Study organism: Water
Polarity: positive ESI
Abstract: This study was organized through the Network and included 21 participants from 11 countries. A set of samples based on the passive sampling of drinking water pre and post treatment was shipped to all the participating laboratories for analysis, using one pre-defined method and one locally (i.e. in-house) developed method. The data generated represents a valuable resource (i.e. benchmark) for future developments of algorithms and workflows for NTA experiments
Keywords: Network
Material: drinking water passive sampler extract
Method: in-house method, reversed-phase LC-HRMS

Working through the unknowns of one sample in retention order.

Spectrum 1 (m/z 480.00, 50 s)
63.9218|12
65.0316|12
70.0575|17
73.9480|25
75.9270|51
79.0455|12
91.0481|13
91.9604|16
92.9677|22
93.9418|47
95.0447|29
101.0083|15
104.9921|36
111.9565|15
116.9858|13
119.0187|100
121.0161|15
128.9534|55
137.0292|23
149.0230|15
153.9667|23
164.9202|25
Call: Likely inorganic or metal-containing ion. A better scan would help confirm this.

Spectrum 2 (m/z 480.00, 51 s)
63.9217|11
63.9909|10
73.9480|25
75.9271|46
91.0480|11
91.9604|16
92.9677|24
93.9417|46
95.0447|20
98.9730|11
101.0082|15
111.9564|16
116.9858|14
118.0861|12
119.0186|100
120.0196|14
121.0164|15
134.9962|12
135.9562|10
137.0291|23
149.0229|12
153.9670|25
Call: Likely inorganic or metal-containing ion.

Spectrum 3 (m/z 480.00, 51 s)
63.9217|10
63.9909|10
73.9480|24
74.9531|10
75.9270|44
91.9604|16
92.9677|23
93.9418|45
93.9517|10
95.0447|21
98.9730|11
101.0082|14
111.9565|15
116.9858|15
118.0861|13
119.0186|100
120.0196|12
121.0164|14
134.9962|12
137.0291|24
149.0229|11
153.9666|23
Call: Likely inorganic or metal-containing ion.
